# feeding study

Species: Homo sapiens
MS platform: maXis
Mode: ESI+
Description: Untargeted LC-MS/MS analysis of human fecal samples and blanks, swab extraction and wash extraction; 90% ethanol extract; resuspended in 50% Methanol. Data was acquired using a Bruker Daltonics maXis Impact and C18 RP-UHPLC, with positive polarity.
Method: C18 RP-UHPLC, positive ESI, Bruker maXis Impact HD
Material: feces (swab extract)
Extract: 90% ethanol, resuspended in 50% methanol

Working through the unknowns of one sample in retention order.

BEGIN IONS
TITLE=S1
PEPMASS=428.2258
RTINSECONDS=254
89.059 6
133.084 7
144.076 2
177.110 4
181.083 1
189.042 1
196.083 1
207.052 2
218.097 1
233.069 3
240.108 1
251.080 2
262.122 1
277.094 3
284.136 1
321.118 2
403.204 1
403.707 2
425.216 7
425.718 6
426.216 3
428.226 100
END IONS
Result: By mass alone: 144.076 C5H10N3O2+, 89.059 C4H9O2+.

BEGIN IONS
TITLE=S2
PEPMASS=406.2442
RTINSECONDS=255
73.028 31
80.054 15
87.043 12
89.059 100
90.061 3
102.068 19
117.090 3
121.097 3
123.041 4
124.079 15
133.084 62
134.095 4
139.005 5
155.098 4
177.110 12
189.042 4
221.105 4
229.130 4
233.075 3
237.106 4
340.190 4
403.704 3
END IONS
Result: By mass alone: 89.059 C4H9O2+, 87.043 C4H7O2+, 73.028 C3H5O2+.

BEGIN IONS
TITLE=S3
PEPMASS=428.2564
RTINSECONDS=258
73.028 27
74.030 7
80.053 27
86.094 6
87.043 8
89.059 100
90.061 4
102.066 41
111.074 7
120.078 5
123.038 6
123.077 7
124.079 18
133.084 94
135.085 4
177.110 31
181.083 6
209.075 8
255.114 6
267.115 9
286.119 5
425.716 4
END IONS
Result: By mass alone: 89.059 C4H9O2+, 87.043 C4H7O2+, 73.028 C3H5O2+.

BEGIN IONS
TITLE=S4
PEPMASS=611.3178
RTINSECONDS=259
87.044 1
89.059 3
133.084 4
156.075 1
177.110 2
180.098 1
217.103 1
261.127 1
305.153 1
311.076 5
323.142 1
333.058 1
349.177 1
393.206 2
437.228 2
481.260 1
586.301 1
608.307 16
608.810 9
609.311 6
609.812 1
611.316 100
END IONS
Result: By mass alone: 89.059 C4H9O2+, 87.044 C4H7O2+.

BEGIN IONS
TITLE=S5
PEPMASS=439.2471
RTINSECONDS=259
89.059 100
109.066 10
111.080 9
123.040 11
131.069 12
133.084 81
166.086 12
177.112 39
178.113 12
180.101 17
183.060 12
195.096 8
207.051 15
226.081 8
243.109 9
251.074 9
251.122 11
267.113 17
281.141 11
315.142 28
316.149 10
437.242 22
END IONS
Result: By mass alone: 109.066 C7H9O+, 89.059 C4H9O2+.

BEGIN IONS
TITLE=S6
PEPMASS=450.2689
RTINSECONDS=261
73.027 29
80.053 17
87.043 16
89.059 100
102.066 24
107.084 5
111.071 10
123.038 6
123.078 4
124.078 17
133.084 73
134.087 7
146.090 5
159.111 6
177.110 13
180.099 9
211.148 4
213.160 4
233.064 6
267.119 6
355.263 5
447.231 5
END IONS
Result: By mass alone: 89.059 C4H9O2+, 87.043 C4H7O2+, 73.027 C3H5O2+.

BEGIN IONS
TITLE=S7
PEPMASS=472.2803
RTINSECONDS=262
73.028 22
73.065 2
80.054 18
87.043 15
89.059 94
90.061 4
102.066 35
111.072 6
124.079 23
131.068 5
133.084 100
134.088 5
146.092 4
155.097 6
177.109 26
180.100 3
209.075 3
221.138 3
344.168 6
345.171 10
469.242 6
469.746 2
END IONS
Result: By mass alone: 89.059 C4H9O2+, 87.043 C4H7O2+, 73.028 C3H5O2+.

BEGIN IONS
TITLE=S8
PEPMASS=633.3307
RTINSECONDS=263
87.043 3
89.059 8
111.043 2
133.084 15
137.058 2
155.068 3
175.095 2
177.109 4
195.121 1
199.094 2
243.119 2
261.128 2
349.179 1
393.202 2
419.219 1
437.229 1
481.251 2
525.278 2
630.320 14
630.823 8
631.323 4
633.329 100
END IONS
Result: Ion formula probably C33H46N4NaO7+. This ion alone may not settle the call.
Fragment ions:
- 111.043: C4H8NaO2+
- 155.068: C6H12NaO3+
- 175.095: C7H12N4Na+
- 195.121: C7H16N4NaO+
- 261.128: C19H17O+

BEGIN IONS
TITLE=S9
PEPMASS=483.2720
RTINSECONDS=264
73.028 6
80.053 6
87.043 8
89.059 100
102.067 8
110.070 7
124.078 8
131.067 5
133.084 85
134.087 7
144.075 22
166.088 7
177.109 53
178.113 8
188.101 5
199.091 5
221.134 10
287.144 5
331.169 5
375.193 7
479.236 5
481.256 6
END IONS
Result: By mass alone: 89.059 C4H9O2+, 87.043 C4H7O2+, 73.028 C3H5O2+.

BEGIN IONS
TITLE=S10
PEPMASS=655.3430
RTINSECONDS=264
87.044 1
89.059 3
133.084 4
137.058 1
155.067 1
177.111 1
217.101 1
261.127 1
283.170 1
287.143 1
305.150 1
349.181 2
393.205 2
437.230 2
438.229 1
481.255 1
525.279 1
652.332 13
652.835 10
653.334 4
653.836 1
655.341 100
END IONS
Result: By mass alone: 89.059 C4H9O2+, 87.044 C4H7O2+.

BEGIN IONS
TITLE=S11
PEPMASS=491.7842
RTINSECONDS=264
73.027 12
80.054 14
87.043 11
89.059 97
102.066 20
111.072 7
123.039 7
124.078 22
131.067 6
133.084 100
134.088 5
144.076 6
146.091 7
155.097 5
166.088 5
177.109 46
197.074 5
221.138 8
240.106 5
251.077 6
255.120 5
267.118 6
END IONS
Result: By mass alone: 144.076 C5H10N3O2+, 89.059 C4H9O2+, 87.043 C4H7O2+, 73.027 C3H5O2+.

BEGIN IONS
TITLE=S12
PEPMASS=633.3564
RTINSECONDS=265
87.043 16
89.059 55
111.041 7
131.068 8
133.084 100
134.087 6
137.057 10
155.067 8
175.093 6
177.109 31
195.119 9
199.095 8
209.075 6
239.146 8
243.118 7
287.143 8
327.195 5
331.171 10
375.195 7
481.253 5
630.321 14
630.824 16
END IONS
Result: By mass alone: 89.059 C4H9O2+, 87.043 C4H7O2+.

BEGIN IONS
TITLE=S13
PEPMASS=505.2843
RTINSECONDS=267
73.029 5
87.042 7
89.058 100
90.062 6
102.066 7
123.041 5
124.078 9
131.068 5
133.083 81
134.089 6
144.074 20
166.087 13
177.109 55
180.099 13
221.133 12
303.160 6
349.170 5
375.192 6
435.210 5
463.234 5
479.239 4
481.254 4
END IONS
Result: Composition C21H45O13+; not identified further. This scan alone may not settle the call. Much of the strong signal is not assigned to this ion.

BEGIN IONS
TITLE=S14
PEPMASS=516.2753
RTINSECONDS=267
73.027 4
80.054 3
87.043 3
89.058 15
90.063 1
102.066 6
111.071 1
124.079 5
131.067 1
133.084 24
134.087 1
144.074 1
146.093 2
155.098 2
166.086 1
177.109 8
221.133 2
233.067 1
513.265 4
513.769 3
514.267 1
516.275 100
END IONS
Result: By mass alone: 89.058 C4H9O2+, 87.043 C4H7O2+, 73.027 C3H5O2+.

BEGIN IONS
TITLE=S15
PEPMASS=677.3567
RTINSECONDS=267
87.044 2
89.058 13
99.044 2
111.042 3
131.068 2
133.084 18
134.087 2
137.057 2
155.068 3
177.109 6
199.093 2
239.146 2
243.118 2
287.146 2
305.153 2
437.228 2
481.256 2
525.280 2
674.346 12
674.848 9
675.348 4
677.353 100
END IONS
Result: By mass alone: 89.058 C4H9O2+, 87.044 C4H7O2+.
